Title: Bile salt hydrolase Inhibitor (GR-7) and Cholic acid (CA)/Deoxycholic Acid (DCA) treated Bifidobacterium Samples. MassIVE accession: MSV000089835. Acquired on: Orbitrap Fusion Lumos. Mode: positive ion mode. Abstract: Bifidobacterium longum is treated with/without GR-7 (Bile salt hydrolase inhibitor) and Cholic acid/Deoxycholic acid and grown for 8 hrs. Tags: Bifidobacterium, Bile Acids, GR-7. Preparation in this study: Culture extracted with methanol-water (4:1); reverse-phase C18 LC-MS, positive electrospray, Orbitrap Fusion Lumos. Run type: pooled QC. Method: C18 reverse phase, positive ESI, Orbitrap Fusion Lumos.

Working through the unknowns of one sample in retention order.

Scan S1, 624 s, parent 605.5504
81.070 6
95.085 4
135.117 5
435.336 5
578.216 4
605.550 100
Best ion formula, uncertain: C39H73O4+. Likely class: Glycerolipids.
Assigned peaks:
81.070: C6H9+
95.085: C7H11+
135.117: C10H15+
605.550: C39H73O4+ (precursor)

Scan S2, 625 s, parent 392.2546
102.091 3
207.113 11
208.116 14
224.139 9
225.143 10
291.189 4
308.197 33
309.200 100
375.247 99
The ion is C21H34N3O4+. A better scan would help confirm this. Much of the strong signal is not assigned to this ion.

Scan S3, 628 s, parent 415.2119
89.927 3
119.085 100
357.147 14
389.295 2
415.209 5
The ion is C24H31O6+. A better scan would help confirm this.
Ranked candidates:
Schizandrin, COc1cc2c(c(OC)c1OC)-c1c(cc(OC)c(OC)c1OC)CC(C)(O)C(C)C2 as [M+H-H2O]+: 0.30
CCc1ccc(C2OC3COC(c4ccc(CC)cc4)OC3C(C(O)CO)O2)cc1 as [M+H]+: 0.04
none of these: 0.66
Assigned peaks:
119.085: C9H11+
415.209: C24H31O6+ (precursor)

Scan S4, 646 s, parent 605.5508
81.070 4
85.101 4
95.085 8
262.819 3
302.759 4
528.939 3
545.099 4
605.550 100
Best ion formula, uncertain: C39H73O4+.
Assigned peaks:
81.070: C6H9+
85.101: C6H13+
95.085: C7H11+
605.550: C39H73O4+ (precursor)

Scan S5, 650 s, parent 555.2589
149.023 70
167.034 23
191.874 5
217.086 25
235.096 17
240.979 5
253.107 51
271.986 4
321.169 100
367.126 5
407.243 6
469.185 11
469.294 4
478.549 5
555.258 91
Ranked ion formulas (unconfirmed): C31H39O9+ (score 0.84, explains 78%). Assuming C31H39O9+: peaks explained: 469.185 C26H29O8+, 407.243 C23H35O6+, 321.169 C18H25O5+, 253.107 C13H17O5+, 235.096 C13H15O4+, 217.086 C13H13O3+, 167.034 C8H7O4+, 149.023 C8H5O3+.

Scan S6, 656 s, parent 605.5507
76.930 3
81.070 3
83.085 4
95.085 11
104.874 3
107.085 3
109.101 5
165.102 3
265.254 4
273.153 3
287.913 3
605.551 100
Best ion formula, uncertain: C39H73O4+. Likely class: Glycerolipids.
Assigned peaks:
81.070: C6H9+
83.085: C6H11+
95.085: C7H11+
107.085: C8H11+
109.101: C8H13+
605.551: C39H73O4+ (precursor)

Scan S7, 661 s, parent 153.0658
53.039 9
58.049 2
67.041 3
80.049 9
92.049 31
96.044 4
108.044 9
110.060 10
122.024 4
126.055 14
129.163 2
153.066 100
Likely N1-Methyl-4-pyridone-3-carboxamide, Cn1ccc(=O)c(C(N)=O)c1 (C7H8N2O2, [M+H]+). Likely class: Pyridines and derivatives.
Ranked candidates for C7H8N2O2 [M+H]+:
N1-Methyl-4-pyridone-3-carboxamide, Cn1ccc(=O)c(C(N)=O)c1: 0.76
N1-Methyl-2-pyridone-5-carboxamide, Cn1cc(C(N)=O)ccc1=O: 0.19
none of these: 0.05
Assigned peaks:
53.039: C4H5+ (C3H4N2O2 lost)
80.049: C5H6N+ (C2H3NO2 lost)
92.049: C6H6N+ (CH3NO2 lost)
96.044: C5H6NO+ (C2H3NO lost)
108.044: C6H6NO+ (CH3NO lost)
110.060: C6H8NO+ (HNCO lost)
122.024: C6H4NO2+ (CH5N lost)
126.055: C6H8NO2+ (HCN lost)
153.066: C7H9N2O2+ (precursor)

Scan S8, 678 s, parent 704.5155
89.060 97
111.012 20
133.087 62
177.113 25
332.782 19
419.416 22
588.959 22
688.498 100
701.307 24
The ion is C34H74NO13+. A better scan would help confirm this.

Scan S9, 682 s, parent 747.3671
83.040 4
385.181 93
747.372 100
Ranked ion formulas (unconfirmed): C36H56N2NaO13+ (score 0.15, explains 57%).

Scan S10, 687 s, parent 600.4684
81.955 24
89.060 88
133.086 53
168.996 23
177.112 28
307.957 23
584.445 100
The ion is C30H66NO10+.

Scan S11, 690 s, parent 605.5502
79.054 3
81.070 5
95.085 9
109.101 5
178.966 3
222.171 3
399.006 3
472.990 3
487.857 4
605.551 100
Best ion formula, uncertain: C39H73O4+.
Assigned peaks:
79.054: C6H7+
81.070: C6H9+
95.085: C7H11+
109.101: C8H13+
605.551: C39H73O4+ (precursor)

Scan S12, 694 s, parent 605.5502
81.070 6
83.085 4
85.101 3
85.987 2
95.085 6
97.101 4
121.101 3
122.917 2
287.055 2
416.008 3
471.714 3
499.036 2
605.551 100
Best ion formula, uncertain: C39H73O4+. Likely class: Glycerolipids.
Assigned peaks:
81.070: C6H9+
83.085: C6H11+
85.101: C6H13+
95.085: C7H11+
97.101: C7H13+
121.101: C9H13+
605.551: C39H73O4+ (precursor)

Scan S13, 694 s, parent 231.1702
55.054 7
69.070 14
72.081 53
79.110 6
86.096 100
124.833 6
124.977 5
[M+H]+ of C11H22N2O3; a weak lead is H-Ile-Val-OH, CCC(C)C(N)C(=O)NC(C(=O)O)C(C)C or something close to it. Likely class: Carboxylic acids and derivatives.
Ranked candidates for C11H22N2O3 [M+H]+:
H-Ile-Val-OH, CCC(C)C(N)C(=O)NC(C(=O)O)C(C)C: 0.29
Leucylvaline, CC(C)CC(N)C(=O)NC(C(=O)O)C(C)C: 0.06
none of these: 0.65
Assigned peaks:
55.054: C4H7+ (C7H16N2O3 lost)
69.070: C5H9+ (C6H14N2O3 lost)
72.081: C4H10N+ (C7H13NO3 lost)
86.096: C5H12N+ (C6H11NO3 lost)

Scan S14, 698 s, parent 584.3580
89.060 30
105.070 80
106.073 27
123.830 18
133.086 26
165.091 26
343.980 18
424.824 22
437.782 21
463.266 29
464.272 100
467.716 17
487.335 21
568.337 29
Likely formula C34H46O7 ([M+NH4]+, ion C34H50NO7+). Likely class: Benzene and substituted derivatives. A better scan would help confirm this.
Assigned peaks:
105.070: C8H9+
165.091: C10H13O2+
464.272: C33H36O2+•

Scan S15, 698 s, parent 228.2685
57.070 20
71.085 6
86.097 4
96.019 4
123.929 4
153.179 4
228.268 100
The ion is C15H34N+. A better scan would help confirm this.
Assigned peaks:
57.070: C4H9+ (C11H25N lost)
71.085: C5H11+ (C10H23N lost)
86.097: C5H12N+ (C10H22 lost)
228.268: C15H34N+ (precursor)

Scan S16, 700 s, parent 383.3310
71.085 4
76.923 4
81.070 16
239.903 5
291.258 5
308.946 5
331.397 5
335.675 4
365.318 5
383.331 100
The ion is C27H43O+. A better scan would help confirm this.
